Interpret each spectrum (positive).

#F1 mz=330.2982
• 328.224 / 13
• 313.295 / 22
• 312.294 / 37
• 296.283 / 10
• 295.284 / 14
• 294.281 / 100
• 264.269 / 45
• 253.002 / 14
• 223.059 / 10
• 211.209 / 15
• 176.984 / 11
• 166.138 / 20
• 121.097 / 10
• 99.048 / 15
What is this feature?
Ion formula C19H40NO3+; adduct and structure open. A better scan would help confirm this. Retention time: 5.2 min.
Peak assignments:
264.269 C18H34N+ loss of CH6O3
294.281 C19H36NO+ loss of 2 H2O

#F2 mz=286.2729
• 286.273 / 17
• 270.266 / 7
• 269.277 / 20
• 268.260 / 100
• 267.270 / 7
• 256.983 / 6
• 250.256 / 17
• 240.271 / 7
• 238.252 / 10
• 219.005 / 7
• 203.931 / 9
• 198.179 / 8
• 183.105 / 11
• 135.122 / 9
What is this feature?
Ion formula C17H36NO2+; adduct and structure open. Retention time: 5.2 min.

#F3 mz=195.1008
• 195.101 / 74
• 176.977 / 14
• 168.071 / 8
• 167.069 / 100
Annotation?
Likely formula C11H14O3 ([M+H]+, ion C11H15O3+). Retention time: 5.2 min.
Peak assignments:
167.069 C9H11O3+ loss of C2H4
195.101 precursor

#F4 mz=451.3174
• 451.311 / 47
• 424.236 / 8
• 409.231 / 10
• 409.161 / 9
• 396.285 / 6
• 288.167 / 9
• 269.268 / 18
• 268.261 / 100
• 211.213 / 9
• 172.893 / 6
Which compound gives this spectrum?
Ion formula probably C22H47N2O5S+. A better scan would help confirm this. Retention time: 5.3 min.
Peak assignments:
268.261 C17H34NO+
Candidates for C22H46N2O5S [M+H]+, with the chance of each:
0.31 CCCCCCCCCCCCCC(=O)NCCC[N+](C)(C)CC(O)CS(=O)(=O)[O-]
0.69 something else

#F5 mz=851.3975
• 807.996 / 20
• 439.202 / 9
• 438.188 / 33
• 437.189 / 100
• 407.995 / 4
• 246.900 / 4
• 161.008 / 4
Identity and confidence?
Ion formula probably C48H60NaO12+. A better scan would help confirm this. Retention time: 5.3 min.
Peak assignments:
161.008 C5H5O6+
Candidates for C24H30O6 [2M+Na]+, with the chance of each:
0.30 Eplerenone, COC(=O)C1CC2=CC(=O)CCC2(C)C23OC2CC2(C)C(CCC24CCC(=O)O4)C13
0.70 something else

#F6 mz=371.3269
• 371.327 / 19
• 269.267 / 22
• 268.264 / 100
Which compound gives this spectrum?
Ion formula probably C21H43N2O3+. A better scan would help confirm this. Retention time: 5.3 min.
Peak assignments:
268.264 C17H34NO+
371.327 precursor

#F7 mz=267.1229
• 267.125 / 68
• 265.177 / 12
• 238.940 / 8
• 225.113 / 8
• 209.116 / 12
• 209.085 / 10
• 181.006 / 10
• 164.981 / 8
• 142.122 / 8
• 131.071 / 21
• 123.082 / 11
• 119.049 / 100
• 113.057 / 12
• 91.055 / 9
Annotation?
Ion formula C14H19O5+; adduct and structure open. A better scan would help confirm this. Retention time: 5.3 min.
Peak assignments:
91.055 C7H7+
119.049 C8H7O+
131.071 C6H11O3+
209.116 C12H17O3+ loss of C2H2O2
225.113 C12H17O4+ loss of C2H2O
267.125 precursor

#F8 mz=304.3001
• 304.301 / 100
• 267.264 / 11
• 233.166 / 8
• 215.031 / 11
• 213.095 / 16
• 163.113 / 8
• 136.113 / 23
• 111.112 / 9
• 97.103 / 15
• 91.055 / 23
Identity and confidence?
Ion formula probably C21H38N+. A better scan would help confirm this. Retention time: 5.4 min.

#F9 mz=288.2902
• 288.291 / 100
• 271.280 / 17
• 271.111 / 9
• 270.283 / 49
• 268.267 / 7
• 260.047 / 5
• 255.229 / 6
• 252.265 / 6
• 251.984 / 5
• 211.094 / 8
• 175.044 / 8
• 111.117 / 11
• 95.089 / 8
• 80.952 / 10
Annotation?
Ion formula probably C17H38NO2+. Retention time: 5.4 min.

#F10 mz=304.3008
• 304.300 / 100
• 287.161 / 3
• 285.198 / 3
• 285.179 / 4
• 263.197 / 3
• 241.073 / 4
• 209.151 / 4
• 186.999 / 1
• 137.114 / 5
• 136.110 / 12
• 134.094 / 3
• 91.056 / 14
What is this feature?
Ion formula probably C21H38N+. A better scan would help confirm this. Retention time: 5.4 min.

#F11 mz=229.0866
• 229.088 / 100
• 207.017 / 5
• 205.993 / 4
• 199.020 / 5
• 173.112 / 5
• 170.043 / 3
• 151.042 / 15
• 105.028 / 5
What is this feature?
Ion formula C14H13O3+; adduct and structure open. A better scan would help confirm this. Retention time: 5.4 min.

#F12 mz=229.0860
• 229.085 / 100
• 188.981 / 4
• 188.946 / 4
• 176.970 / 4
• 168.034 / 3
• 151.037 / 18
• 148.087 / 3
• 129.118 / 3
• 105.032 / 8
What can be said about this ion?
Tentatively oxybenzone, COc1ccc(C(=O)c2ccccc2)c(O)c1 (C14H12O3, [M+H]+). Retention time: 5.5 min.

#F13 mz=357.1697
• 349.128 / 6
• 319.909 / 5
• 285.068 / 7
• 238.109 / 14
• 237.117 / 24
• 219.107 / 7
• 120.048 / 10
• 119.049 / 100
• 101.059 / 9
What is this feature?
Ion formula probably C21H25O5+. A better scan would help confirm this. Retention time: 5.5 min.
Peak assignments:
101.059 C5H9O2+
119.049 C8H7O+

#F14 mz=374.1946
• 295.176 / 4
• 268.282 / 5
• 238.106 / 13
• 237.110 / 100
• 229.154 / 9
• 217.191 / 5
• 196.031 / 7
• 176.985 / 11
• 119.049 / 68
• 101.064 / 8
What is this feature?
Ion formula probably C21H28NO5+. This ion alone may not settle the call. Retention time: 5.5 min.
Peak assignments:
119.049 C8H7O+
237.110 C13H17O4+
238.106 C12H16NO4+

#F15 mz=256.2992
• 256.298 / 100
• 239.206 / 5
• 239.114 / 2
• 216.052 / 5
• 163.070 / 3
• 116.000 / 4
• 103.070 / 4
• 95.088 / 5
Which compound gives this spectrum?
Ion formula probably C17H38N+. A better scan would help confirm this. Retention time: 5.6 min.

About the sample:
Species: Homo sapiens
Acquired on: maXis
Preparation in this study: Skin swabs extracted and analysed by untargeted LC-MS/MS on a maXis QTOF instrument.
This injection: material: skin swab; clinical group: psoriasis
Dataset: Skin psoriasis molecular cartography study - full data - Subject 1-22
Tags: Skin, Psoriasis
